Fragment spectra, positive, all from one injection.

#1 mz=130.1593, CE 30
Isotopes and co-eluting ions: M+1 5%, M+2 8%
56.0504:4 58.0660:27[C3H8N+ (loss of C5H12)] 70.0659:6 72.0815:65[C4H10N+ (loss of C4H10)] 73.0893:3 86.0970:99[C5H12N+ (loss of C3H8)] 88.1127:15[C5H14N+ (loss of C3H6)] 90.0919:100 100.1125:11[C6H14N+ (loss of C2H6)] 114.1280:8[C7H16N+ (loss of CH4)] 115.1358:11 127.1230:18 128.1267:3 130.1591:7[C8H20N+ (precursor)]
Result: Ion formula C8H20N+; adduct and structure open. Likely class: Organonitrogen compounds. Estimated probability 0.95. RT 263 s.
Possible structures for C8H20N [M]+ (probability): diethyl-methyl-propylazanium, CCC[N+](C)(CC)CC (0.06); Tetraethylammonium, CC[N+](CC)(CC)CC (0.04); other (0.90)

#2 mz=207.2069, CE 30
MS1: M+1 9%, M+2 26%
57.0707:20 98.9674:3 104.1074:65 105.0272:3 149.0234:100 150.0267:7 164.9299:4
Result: Best ion formula, uncertain: C10H27N2O2+. This spectrum alone may not be enough to confirm it. Some main peaks are unassigned, so the spectrum may be mixed. RT 278 s.

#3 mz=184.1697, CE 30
69.0707:14[C5H9+] 71.0863:97[C5H11+] 84.0815:31[C5H10N+] 86.0971:100[C5H12N+ (loss of C6H10O)] 98.0970:21[C6H12N+ (loss of C5H10O)] 98.9758:23 100.1125:91[C6H14N+ (loss of C5H8O)] 113.1077:23 116.9861:12 119.0192:25 124.1124:14[C8H14N+ (loss of C3H8O)] 125.1073:13 142.0351:12 184.1697:14[C11H22NO+ (precursor)]
Result: Likely formula C11H21NO ([M+H]+, ion C11H22NO+). Estimated probability 0.81. The spectrum may be mixed. RT 281 s.

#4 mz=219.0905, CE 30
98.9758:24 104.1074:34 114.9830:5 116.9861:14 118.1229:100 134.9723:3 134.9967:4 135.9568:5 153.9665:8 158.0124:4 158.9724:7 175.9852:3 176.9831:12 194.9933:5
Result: Fragments with one fitting formula: 118.1229 C6H16NO+, 104.1074 C5H14NO+. Commonly read as 104.1074 (choline), though other structures fit. The spectrum may be mixed. RT 274 s.

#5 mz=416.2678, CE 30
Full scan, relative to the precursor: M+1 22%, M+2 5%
71.0864:26[C5H11+] 85.1020:19[C6H13+] 89.0603:100[C4H9O2+] 119.0861:20[C9H11+] 128.1027:14 129.0298:18 133.0862:30[C6H13O3+] 136.9408:17 151.0969:76[C6H15O4+] 245.8720:15 319.2843:35 343.1789:19
Result: Tentatively 2-[2-(2-dodecoxyethoxy)ethoxy]ethyl hydrogen sulfate, CCCCCCCCCCCCOCCOCCOCCOS(=O)(=O)O or a related isomer (C18H38O7S, [M+NH4]+). Likely class: Organic sulfuric acids and derivatives. Estimated probability 0.65. RT 266 s.
Possible structures for C18H38O7S [M+NH4]+ (probability): 2-[2-(2-dodecoxyethoxy)ethoxy]ethyl hydrogen sulfate, CCCCCCCCCCCCOCCOCCOCCOS(=O)(=O)O (0.65); other (0.35)

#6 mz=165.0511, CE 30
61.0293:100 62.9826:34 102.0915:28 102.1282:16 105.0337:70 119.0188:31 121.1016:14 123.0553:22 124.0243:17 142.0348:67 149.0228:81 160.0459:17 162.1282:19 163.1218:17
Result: Unknown. The spectrum may be mixed. RT 280 s.

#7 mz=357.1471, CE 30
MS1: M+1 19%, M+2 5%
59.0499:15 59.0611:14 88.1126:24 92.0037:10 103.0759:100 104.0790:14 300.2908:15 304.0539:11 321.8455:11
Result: Fragments with one fitting formula: 103.0759 C5H11O2+, 88.1126 C5H14N+, 59.0611 C2H7N2+. Tentative formulas, best first: C17H18FN6O2+ (score 0.09, explains 47%). RT 267 s.

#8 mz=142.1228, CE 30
56.0504:17[C3H6N+ (loss of C5H10O)] 57.0708:8[C4H9+ (loss of C4H7NO)] 58.0660:100[C3H8N+ (loss of C5H8O)] 60.0816:7[C3H10N+ (loss of C5H6O)] 61.0292:5 70.0659:9[C4H8N+ (loss of C4H8O)] 72.0815:36[C4H10N+ (loss of C4H6O)] 84.0814:26[C5H10N+ (loss of C3H6O)] 86.0970:5[C5H12N+ (loss of C3H4O)] 102.0918:7[C5H12NO+ (loss of C3H4)] 102.1281:54 124.1120:4 139.1229:5 142.1234:8[C8H16NO+ (precursor)]
Result: Likely formula C8H15NO ([M+H]+, ion C8H16NO+). Estimated probability 0.80. The spectrum may be mixed. RT 272 s.

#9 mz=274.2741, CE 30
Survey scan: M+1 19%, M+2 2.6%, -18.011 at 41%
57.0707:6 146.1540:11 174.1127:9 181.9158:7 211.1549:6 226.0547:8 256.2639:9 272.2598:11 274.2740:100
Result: Best ion formula, uncertain: C16H36NO2+. RT 259 s.

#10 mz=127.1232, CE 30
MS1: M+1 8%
56.0504:17[C3H6N+ (loss of C4H9N)] 58.0660:87[C3H8N+ (loss of C4H7N)] 59.0693:2 70.0659:23[C4H8N+ (loss of C3H7N)] 72.0815:4[C4H10N+ (loss of C3H5N)] 84.0815:2 86.0970:2 88.1127:23[C5H14N+ (loss of C2HN)] 99.0809:4 110.0968:4[C7H12N+ (loss of NH3)] 124.1121:3 125.1074:5 127.1231:100[C7H15N2+ (precursor)]
Result: Likely formula C7H14N2 ([M+H]+, ion C7H15N2+). Estimated probability 0.71. RT 264 s.

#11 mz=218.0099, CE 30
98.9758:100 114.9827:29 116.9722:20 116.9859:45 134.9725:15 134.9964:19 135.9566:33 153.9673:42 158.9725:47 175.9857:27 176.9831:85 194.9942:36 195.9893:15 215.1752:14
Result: Likely inorganic or metal-containing ion. Estimated probability 0.80. The spectrum may be mixed. RT 279 s.

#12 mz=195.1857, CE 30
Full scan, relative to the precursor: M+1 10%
58.0659:22[C3H8N+] 71.0863:76[C5H11+] 86.0970:31[C5H12N+] 89.0603:38 98.0969:46[C6H12N+ (loss of C6H11N)] 100.1126:100[C6H14N+ (loss of C6H9N)] 125.9846:25 127.1230:43[C7H15N2+ (loss of C5H8)] 128.0006:39 155.1544:78[C9H19N2+ (loss of C3H4)] 155.9960:20 156.1379:39 168.1746:19[C11H22N+ (loss of HCN)] 195.1856:94[C12H23N2+ (precursor)]
Result: Best ion formula, uncertain: C12H23N2+. Estimated probability 0.68. RT 280 s.

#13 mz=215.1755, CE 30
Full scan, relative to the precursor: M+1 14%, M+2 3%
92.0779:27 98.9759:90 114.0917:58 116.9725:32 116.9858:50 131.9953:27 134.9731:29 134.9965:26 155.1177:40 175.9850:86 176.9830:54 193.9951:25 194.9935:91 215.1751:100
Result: Best ion formula, uncertain: C11H23N2O2+. This spectrum alone may not be enough to confirm it. Some main peaks are unassigned, so the spectrum may be mixed. RT 268 s.

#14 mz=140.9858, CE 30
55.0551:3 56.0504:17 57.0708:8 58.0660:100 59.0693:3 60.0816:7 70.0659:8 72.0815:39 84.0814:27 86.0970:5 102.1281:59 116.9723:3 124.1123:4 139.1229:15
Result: No confident match or formula. The spectrum may be mixed. RT 272 s.

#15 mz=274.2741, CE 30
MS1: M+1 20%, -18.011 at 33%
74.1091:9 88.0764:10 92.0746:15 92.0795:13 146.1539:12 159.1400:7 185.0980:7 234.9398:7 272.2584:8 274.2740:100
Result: Best ion formula, uncertain: C16H36NO2+. RT 285 s.

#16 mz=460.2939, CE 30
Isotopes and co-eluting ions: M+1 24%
57.0708:20[C4H9+] 59.0613:35 83.9457:12 85.1016:20[C6H13+] 89.0602:100[C4H9O2+] 133.0859:38[C6H13O3+] 145.9362:13 195.1229:45[C8H19O5+] 229.9951:13 363.3112:36[C20H43O5+ (loss of H3NO3S)]
Result: Tentatively CCCCCCCCCCCCOCCOCCOCCOCCOS(=O)(=O)O or a related isomer (C20H42O8S, [M+NH4]+). Likely class: Organic sulfuric acids and derivatives. Estimated probability 0.65. RT 268 s.
Possible structures for C20H42O8S [M+NH4]+ (probability): CCCCCCCCCCCCOCCOCCOCCOCCOS(=O)(=O)O (0.65); other (0.35)

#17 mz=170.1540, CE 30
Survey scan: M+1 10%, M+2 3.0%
70.0659:18[C4H8N+] 71.0863:75[C5H11+ (loss of C5H9NO)] 72.0815:63[C4H10N+ (loss of C6H10O)] 83.0862:22[C6H11+ (loss of C4H9NO)] 84.0814:19[C5H10N+ (loss of C5H10O)] 86.0970:72[C5H12N+ (loss of C5H8O)] 89.0715:18 100.1125:67[C6H14N+ (loss of C4H6O)] 110.0969:16[C7H12N+ (loss of C3H8O)] 111.0920:63 112.1123:13[C7H14N+ (loss of C3H6O)] 123.1169:49[C9H15+ (loss of CH5NO)] 141.1273:63[C9H17O+ (loss of CH3N)] 170.1539:100[C10H20NO+ (precursor)]
Result: Likely formula C10H19NO ([M+H]+, ion C10H20NO+). Estimated probability 0.84. RT 270 s.

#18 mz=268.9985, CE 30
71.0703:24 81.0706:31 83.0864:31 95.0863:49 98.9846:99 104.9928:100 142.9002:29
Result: Probably not a sample metabolite as such: salt cluster ion, C6H9O6Na4+. Estimated probability 0.97. The spectrum may be mixed. RT 258 s.

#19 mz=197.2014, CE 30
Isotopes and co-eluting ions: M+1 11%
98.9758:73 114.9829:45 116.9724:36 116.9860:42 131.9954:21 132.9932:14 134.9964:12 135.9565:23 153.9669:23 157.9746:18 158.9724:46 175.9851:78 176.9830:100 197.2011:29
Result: Best ion formula, uncertain: C12H25N2+. This spectrum alone may not be enough to confirm it. Some main peaks are unassigned, so the spectrum may be mixed. RT 272 s.

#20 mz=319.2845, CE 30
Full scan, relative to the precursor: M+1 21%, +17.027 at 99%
57.0707:36[C4H9+] 71.0864:29[C5H11+] 89.0600:100 91.9738:19 92.0778:35 119.8561:19 136.1270:22 161.9431:22 192.7672:21 201.9692:20
Result: Tentatively Triethylene Glycol Monododecyl Ether, CCCCCCCCCCCCOCCOCCOCCO or a related isomer (C18H38O4, [M+H]+). Estimated probability 0.57. RT 266 s.
Possible structures for C18H38O4 [M+H]+ (probability): Triethylene Glycol Monododecyl Ether, CCCCCCCCCCCCOCCOCCOCCO (0.30); other (0.70)

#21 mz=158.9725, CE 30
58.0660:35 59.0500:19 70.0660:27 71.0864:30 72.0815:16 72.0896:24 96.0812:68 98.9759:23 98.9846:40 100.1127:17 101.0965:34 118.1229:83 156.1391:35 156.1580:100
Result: No annotation. The spectrum may be mixed. RT 279 s.

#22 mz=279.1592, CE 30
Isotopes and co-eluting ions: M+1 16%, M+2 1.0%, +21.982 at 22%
57.0708:30[C4H9+] 98.9758:27 104.9926:8 116.9862:11 134.9962:3 146.1534:5 149.0234:100[C8H5O3+] 150.0265:12 151.9849:3 158.9723:3 176.0237:4 176.9832:11 177.0432:3 194.9928:3
Result: [M+H]+ of C16H22O4; best candidate, uncertain: MEHP, CCCCC(CC)COC(=O)c1ccccc1C(=O)O. Likely class: Benzene and substituted derivatives. Estimated probability 0.54. RT 272 s.
Possible structures for C16H22O4 [M+H]+ (probability): MEHP, CCCCC(CC)COC(=O)c1ccccc1C(=O)O (0.54); Dibutyl phthalate, CCCCOC(=O)c1ccccc1C(=O)OCCCC (0.08); Octyl hydrogen phthalate, CCCCCCCCOC(=O)c1ccccc1C(=O)O (0.06); Diisobutyl phthalate, CC(C)COC(=O)c1ccccc1C(=O)OCC(C)C (0.04); other (0.28)

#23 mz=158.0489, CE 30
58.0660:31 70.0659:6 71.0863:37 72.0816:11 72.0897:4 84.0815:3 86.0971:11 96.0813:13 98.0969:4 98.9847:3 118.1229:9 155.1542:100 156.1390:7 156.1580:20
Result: Unassigned. The spectrum may be mixed. RT 281 s.

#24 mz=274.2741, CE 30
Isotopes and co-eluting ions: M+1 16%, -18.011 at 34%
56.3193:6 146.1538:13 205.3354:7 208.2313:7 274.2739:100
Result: Ion formula C16H36NO2+; adduct and structure open. A better scan would help confirm this. RT 272 s.

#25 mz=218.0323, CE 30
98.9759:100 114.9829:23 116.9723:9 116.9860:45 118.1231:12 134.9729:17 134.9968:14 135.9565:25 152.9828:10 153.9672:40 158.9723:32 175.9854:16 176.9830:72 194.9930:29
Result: Likely inorganic or metal-containing ion. Estimated probability 0.80. The spectrum may be mixed. RT 281 s.

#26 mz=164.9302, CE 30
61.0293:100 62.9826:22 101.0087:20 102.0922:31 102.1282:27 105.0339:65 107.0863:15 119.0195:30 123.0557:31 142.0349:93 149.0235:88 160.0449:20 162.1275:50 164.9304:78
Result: No confident match or formula. The spectrum may be mixed. RT 278 s.

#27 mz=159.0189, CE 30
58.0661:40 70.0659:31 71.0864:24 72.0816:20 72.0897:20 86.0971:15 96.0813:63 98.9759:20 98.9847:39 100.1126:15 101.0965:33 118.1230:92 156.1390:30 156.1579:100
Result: Unassigned. The spectrum may be mixed. RT 282 s.

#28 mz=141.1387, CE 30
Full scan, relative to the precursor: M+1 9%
55.0552:2 56.0504:8[C3H6N+ (loss of C5H11N)] 57.0708:4[C4H9+ (loss of C4H8N2)] 58.0660:50[C3H8N+ (loss of C5H9N)] 59.0694:2 60.0817:4[C3H10N+ (loss of C5H7N)] 70.0659:4[C4H8N+ (loss of C4H9N)] 72.0815:20[C4H10N+ (loss of C4H7N)] 84.0814:12[C5H10N+ (loss of C3H7N)] 86.0971:3[C5H12N+ (loss of C3H5N)] 102.0919:2 102.1281:27[C6H16N+ (loss of C2HN)] 139.1228:6 141.1385:100[C8H17N2+ (precursor)]
Result: Likely formula C8H16N2 ([M+H]+, ion C8H17N2+). Estimated probability 0.72. RT 273 s.

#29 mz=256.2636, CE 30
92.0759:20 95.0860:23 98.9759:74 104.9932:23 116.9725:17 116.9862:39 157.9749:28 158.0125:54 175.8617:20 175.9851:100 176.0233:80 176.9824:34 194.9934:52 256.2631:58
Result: Ion formula C16H34NO+; adduct and structure open. This ion alone may not settle the call. Some main peaks are unassigned, so the spectrum may be mixed. The spectrum may be mixed. RT 261 s.

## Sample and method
Species: Homo sapiens
Mass spectrometer: Thermo Q Exactive Orbitrap
Study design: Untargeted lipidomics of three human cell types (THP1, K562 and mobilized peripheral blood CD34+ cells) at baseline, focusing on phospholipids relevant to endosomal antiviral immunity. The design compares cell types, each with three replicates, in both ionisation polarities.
Sample: genotype: IFITM3 overexpression; material: cultured cells; strain: K562; group: K562 Oe-IFITM3; chromatography: Reversed phase; ACQUITY UPLC HSS T3 (150 x 2.1mm,1.8um)
Study: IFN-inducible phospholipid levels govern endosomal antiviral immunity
